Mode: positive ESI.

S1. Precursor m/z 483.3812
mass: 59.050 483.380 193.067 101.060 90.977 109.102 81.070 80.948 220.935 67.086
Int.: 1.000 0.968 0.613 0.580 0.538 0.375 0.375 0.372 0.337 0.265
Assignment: By mass alone: 109.102 C8H13+, 101.060 C5H9O2+, 81.070 C6H9+. RT = 71.7 min

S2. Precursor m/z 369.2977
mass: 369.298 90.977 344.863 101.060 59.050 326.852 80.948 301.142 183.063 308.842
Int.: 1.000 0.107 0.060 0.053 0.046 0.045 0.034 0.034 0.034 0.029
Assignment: By mass alone: 101.060 C5H9O2+. RT = 71.7 min

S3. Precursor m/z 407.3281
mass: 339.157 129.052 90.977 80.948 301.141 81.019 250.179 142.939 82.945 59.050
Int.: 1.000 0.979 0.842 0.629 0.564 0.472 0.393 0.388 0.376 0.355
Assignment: Unassigned. RT = 71.7 min

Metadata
Source: Bathymodiolus brooksi
Instrument: Q Exactive
Preparation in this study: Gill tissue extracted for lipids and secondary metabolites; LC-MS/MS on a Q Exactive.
Material: gill tissue
Project: Bathymodiolus comp
Tags: metabolomics
